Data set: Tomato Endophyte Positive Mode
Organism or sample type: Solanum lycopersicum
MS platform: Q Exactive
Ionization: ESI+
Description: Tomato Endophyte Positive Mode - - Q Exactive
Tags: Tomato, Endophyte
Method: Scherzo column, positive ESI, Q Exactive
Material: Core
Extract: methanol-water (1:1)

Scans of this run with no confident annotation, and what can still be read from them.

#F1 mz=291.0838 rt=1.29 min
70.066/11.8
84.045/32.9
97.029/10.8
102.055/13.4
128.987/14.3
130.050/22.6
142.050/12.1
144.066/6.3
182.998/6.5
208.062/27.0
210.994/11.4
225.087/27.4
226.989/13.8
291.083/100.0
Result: Low-mass fragments fit 130.050 C5H8NO3+, 102.055 C4H8NO2+, 84.045 C4H6NO+. Often a marker: 84.045 (glutamate or glutamine fragment); isomers are possible. Formula: undetermined. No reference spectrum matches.

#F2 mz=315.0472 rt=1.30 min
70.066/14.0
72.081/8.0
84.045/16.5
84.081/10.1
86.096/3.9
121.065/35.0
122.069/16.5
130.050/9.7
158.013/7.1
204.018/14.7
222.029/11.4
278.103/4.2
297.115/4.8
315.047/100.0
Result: Low-mass fragments fit 121.065 C8H9O+, 84.045 C4H6NO+, 70.066 C4H8N+. Often a marker: 84.045 (glutamate or glutamine fragment), 70.066 (proline immonium); isomers are possible. Formula: undetermined. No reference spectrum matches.

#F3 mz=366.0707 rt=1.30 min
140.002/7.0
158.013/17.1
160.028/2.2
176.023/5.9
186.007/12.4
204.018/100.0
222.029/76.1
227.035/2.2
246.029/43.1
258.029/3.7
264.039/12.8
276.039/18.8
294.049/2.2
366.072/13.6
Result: Reads as metal adduct ion. (p = 0.74)

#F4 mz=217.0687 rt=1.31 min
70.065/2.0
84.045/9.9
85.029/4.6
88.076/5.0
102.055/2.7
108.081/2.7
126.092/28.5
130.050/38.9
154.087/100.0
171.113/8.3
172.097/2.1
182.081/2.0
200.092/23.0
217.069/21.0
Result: Composition C7H14NaO6+; not identified further. This scan alone may not settle the call. Some main peaks are unassigned, so the spectrum may be mixed.

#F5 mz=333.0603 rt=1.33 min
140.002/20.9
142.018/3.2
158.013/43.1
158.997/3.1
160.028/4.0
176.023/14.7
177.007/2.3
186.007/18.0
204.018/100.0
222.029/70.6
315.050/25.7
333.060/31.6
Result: Reads as metal adduct ion. (p = 0.72)

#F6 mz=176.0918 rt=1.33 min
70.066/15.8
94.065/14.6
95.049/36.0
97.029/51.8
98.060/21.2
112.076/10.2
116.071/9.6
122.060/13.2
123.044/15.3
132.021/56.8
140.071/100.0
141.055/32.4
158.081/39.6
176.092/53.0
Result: Losses from the precursor: H2O to 158.081, H2O + NH3 to 141.055, 2 H2O to 140.071, 3 H2O to 122.060. Ion C7H14NO4+, likely [M+H]+ of C7H13NO4; structure open. (p = 0.70).
Possible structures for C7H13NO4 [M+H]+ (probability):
  0.07 Calistegin B2, OC1C2CCC(O)(N2)C(O)C1O
  0.06 3,5-dihydroxy-7-iminoheptanoic acid, N=CCC(O)CC(O)CC(=O)O
  0.87 not listed

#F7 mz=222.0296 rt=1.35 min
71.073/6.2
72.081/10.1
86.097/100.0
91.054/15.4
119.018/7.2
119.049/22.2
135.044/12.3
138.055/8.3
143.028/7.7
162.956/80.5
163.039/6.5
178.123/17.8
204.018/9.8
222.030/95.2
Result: Losses from the precursor: C3H9N to 162.956. [M+K]+ of C5H14NO4P, probably Phosphocholine, C[N+](C)(C)CCOP(=O)([O-])O. (p = 0.87).
Possible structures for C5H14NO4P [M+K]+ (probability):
  0.87 Phosphocholine, C[N+](C)(C)CCOP(=O)([O-])O
  0.13 not listed

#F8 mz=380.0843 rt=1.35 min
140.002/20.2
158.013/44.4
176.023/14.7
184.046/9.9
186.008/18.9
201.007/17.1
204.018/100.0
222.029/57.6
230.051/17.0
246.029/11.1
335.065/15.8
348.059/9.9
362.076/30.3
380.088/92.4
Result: Formula: undetermined. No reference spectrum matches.

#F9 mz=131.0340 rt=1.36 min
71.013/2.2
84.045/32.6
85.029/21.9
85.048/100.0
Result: Losses from the precursor: CH2O2 to 85.029. Ion C5H7O4+, likely [M+H]+ of C5H6O4; structure open. Some main peaks are unassigned, so the spectrum may be mixed.

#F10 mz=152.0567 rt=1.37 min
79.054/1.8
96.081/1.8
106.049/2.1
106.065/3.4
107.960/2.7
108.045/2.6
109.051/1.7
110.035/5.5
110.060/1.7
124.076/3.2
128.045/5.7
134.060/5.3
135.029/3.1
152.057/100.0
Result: Losses from the precursor: HNCO to 109.051. Composition C5H6N5O+; not identified further.

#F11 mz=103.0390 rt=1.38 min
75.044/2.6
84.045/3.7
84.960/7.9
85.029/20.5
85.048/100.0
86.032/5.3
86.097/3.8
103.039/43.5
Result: Losses from the precursor: H2O to 85.029. Ion C4H7O3+, likely [M+H]+ of C4H6O3; structure open. Some main peaks are unassigned, so the spectrum may be mixed.

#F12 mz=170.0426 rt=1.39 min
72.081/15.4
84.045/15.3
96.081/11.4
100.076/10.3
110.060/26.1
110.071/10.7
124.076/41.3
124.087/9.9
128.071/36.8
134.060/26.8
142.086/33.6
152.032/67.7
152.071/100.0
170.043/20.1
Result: Losses from the precursor: H2O to 152.032. Composition C5H9NNaO4+; not identified further.

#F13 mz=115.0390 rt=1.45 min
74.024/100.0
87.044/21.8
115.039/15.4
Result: Losses from the precursor: CO to 87.044. Composition C5H7O3+; not identified further. This scan alone may not settle the call. Some main peaks are unassigned, so the spectrum may be mixed.

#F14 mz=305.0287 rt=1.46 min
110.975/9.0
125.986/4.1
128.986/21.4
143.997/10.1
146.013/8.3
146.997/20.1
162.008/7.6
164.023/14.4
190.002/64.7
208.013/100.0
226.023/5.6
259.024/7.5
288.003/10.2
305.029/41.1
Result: Reads as metal adduct ion. (p = 0.67)

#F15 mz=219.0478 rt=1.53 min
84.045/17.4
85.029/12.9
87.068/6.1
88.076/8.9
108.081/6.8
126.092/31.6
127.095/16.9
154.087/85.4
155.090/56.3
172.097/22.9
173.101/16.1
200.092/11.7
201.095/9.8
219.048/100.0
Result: Ion formula probably C6H12NaO7+. The call may need more than this one scan. Some main peaks are unassigned, so the spectrum may be mixed.
